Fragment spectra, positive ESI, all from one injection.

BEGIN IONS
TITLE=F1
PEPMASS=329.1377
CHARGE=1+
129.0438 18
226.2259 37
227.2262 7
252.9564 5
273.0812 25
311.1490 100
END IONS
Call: Best ion formula, uncertain: C19H21O5+. This scan alone may not settle the call. Some main peaks are unassigned, so the spectrum may be mixed. Retention time: 22.7 min.

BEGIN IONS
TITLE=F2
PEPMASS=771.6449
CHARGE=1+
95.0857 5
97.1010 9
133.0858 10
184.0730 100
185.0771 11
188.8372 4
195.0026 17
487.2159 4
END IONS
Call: Low-mass fragments fit 133.0858 C6H13O3+, 97.1010 C7H13+, 95.0857 C7H11+. Retention time: 22.7 min.

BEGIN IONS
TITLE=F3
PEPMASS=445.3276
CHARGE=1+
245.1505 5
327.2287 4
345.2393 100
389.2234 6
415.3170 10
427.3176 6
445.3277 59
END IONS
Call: Tentative formulas, best first: C23H45N2O6+ 0.76; C26H46NaO4+ 0.10. Top candidate: [M+H]+ of C23H44N2O6. If C23H45N2O6+: main product ions: 427.3176 C23H43N2O5+, 415.3170 C22H43N2O5+, 345.2393 C17H33N2O5+, 327.2287 C17H31N2O4+, 245.1505 C11H21N2O4+. Precursor loses CH2O to 415.3170. Retention time: 22.9 min.

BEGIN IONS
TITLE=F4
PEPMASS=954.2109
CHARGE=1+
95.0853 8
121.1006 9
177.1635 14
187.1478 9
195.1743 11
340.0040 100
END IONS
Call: Low-mass fragments fit 121.1006 C9H13+, 95.0853 C7H11+. Retention time: 23.2 min.

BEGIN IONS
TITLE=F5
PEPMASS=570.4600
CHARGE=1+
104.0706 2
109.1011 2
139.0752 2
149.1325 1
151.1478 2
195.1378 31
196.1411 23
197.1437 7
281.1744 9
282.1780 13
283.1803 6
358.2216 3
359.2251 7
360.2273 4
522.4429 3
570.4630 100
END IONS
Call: Low-mass fragments fit 151.1478 C11H19+, 109.1011 C8H13+, 104.0706 C4H10NO2+. Retention time: 23.3 min.

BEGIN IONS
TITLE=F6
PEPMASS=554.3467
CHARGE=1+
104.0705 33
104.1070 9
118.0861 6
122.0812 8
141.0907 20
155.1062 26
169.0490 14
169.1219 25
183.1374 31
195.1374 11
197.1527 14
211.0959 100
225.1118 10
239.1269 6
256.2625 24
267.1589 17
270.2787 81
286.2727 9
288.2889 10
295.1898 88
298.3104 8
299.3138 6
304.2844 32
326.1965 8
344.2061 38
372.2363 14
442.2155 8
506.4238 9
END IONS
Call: Tentative formulas, best first: C33H48NO6+ 0.72. If C33H48NO6+: fragments: 372.2363 C19H34NO6+, 344.2061 C17H30NO6+, 326.1965 C17H28NO5+, 304.2844 C17H38NO3+, 298.3104 C19H40NO+, 295.1898 C17H27O4+, 288.2889 C17H38NO2+, 286.2727 C17H36NO2+, 270.2787 C17H36NO+, 267.1589 C15H23O4+, 256.2625 C16H34NO+, 239.1269 C13H19O4+, 225.1118 C12H17O4+, 211.0959 C11H15O4+, 197.1527 C12H21O2+, 195.1374 C12H19O2+, 183.1374 C11H19O2+, 169.1219 C10H17O2+, 169.0490 C8H9O4+, 155.1062 C9H15O2+, 141.0907 C8H13O2+, 122.0812 C4H12NO3+, 118.0861 C5H12NO2+, 104.1070 C5H14NO+, 104.0705 C4H10NO2+. Retention time: 23.6 min.

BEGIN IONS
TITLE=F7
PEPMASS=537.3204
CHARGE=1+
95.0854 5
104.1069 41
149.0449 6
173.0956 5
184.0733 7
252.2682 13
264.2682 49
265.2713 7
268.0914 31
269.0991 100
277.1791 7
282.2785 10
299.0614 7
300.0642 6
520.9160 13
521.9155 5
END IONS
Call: Low-mass fragments fit 104.1069 C5H14NO+, 95.0854 C7H11+. Possible markers: 104.1069 (choline). Retention time: 23.6 min.

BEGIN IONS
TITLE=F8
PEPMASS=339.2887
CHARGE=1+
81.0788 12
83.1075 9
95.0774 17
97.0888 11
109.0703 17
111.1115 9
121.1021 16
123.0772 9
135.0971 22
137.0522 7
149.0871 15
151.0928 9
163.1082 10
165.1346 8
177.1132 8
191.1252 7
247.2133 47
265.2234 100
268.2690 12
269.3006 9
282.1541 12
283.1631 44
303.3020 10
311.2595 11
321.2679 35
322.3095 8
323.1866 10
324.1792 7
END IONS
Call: Ion formula C21H39O3+; adduct and structure open. This scan alone may not settle the call. Some main peaks are unassigned, so the spectrum may be mixed. Retention time: 23.7 min.

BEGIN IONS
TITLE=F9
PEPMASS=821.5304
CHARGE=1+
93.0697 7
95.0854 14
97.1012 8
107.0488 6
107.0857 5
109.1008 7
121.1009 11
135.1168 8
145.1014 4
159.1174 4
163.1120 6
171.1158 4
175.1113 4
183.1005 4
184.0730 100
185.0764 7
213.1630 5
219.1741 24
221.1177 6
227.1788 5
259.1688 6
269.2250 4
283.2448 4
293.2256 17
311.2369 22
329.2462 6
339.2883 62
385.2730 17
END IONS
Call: Low-mass fragments fit 163.1120 C11H15O+, 135.1168 C10H15+, 121.1009 C9H13+, 109.1008 C8H13+, 97.1012 C7H13+, 95.0854 C7H11+, 93.0697 C7H9+. Retention time: 23.7 min.

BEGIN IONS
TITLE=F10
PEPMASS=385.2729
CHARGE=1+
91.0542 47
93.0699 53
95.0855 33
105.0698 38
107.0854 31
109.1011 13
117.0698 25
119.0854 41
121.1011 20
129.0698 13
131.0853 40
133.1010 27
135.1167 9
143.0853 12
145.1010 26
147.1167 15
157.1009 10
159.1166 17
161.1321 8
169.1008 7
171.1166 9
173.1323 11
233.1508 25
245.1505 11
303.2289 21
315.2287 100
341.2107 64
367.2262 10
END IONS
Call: Ion formula C25H37O3+; adduct and structure open. Retention time: 23.7 min.
Peaks: m/z 341.2107 C22H29O3+ (C3H8 lost); m/z 173.1323 C13H17+; m/z 171.1166 C13H15+; m/z 169.1008 C13H13+; m/z 161.1321 C12H17+; m/z 159.1166 C12H15+; m/z 157.1009 C12H13+; m/z 147.1167 C11H15+; m/z 145.1010 C11H13+; m/z 143.0853 C11H11+; m/z 135.1167 C10H15+; m/z 133.1010 C10H13+; m/z 131.0853 C10H11+; m/z 129.0698 C10H9+; m/z 121.1011 C9H13+; m/z 119.0854 C9H11+; m/z 117.0698 C9H9+; m/z 109.1011 C8H13+; m/z 107.0854 C8H11+; m/z 105.0698 C8H9+; m/z 95.0855 C7H11+; m/z 93.0699 C7H9+; m/z 91.0542 C7H7+

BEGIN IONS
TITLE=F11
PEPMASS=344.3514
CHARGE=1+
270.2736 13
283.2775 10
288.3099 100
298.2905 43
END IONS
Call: Best ion formula, uncertain: C21H46NO2+. Some main peaks are unassigned, so the spectrum may be mixed. Retention time: 23.8 min.

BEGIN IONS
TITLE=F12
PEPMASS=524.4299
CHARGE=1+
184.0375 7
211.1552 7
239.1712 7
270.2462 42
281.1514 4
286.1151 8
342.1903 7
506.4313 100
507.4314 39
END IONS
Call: Best ion formula, uncertain: C31H58NO5+. This scan alone may not settle the call. Retention time: 23.9 min.

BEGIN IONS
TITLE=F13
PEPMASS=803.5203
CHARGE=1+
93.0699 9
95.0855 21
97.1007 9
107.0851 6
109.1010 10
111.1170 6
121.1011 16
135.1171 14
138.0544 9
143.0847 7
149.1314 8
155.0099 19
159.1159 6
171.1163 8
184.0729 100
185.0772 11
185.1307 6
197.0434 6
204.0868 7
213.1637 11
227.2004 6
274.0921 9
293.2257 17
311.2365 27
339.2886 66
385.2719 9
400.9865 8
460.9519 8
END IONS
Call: Low-mass fragments fit 171.1163 C13H15+, 159.1159 C12H15+, 143.0847 C11H11+, 135.1171 C10H15+, 121.1011 C9H13+, 111.1170 C8H15+, 109.1010 C8H13+, 107.0851 C8H11+, 97.1007 C7H13+, 95.0855 C7H11+, 93.0699 C7H9+. Retention time: 23.9 min.

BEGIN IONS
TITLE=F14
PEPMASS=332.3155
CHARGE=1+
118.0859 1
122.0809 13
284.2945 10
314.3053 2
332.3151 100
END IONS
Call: Best ion formula, uncertain: C19H42NO3+. Retention time: 23.9 min.
Peaks: m/z 332.3151 C19H42NO3+ precursor; m/z 314.3053 C19H40NO2+ (H2O lost); m/z 284.2945 C18H38NO+ (CH4O2 lost); m/z 122.0809 C4H12NO3+; m/z 118.0859 C5H12NO2+

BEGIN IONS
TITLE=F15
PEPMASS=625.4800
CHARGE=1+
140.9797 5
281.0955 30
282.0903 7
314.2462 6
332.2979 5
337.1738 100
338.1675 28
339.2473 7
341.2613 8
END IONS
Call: Tentative formulas, best first: C32H69N2O7S+ 0.68. Top candidate: [M+H]+ of C32H68N2O7S. If C32H69N2O7S+: fragments: 341.2613 C19H37N2OS+, 332.2979 C19H42NOS+, 314.2462 C21H32NO+. Retention time: 24.0 min.

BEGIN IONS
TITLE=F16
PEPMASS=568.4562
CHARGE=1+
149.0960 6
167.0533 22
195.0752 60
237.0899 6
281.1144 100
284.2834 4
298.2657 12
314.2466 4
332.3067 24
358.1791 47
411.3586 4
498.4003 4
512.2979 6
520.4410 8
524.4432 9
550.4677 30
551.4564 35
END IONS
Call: Best ion formula, uncertain: C33H62NO6+. This scan alone may not settle the call. Retention time: 24.1 min.

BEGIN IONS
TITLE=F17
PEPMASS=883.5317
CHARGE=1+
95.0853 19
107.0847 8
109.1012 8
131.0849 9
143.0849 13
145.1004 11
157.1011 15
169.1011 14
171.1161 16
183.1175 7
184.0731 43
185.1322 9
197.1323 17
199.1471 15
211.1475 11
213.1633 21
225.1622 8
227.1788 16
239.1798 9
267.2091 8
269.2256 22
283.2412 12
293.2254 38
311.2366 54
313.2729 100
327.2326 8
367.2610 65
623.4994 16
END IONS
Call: Low-mass fragments fit 171.1161 C13H15+, 169.1011 C13H13+, 157.1011 C12H13+, 145.1004 C11H13+, 143.0849 C11H11+, 131.0849 C10H11+, 109.1012 C8H13+, 107.0847 C8H11+, 95.0853 C7H11+. Retention time: 24.1 min.

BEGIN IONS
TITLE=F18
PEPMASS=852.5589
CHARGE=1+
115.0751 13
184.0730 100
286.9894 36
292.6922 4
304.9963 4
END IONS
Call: Best ion formula, uncertain: C43H83NO13P+. This scan alone may not settle the call. Retention time: 24.3 min.
Peaks: m/z 184.0730 C5H15NO4P+; m/z 115.0751 C6H11O2+

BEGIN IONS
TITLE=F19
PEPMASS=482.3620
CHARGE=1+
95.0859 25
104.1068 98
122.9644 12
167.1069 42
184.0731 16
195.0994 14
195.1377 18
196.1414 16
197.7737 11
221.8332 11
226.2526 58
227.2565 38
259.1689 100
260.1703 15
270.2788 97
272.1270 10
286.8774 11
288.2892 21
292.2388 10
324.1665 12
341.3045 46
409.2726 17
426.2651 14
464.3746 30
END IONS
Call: Tentative formulas, best first: C31H48NO3+ 0.52. If C31H48NO3+: fragment formulas: 409.2726 C27H37O3+, 341.3045 C21H41O3+, 288.2892 C17H38NO2+, 272.1270 C16H18NO3+, 270.2788 C17H36NO+, 259.1689 C17H23O2+, 226.2526 C15H32N+, 195.1377 C12H19O2+, 167.1069 C10H15O2+, 104.1068 C5H14NO+, 95.0859 C7H11+. Retention time: 24.3 min.

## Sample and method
Organism: Homo sapiens
Instrument: LTQ Orbitrap Velos
Preparation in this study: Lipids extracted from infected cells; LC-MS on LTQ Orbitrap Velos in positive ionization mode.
Dose: MOI 5
Material: cells
Method: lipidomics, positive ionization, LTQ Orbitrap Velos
Time: 36 h post-infection
Treatment: icSARS-CoV infection
Strain: 2B4
Project: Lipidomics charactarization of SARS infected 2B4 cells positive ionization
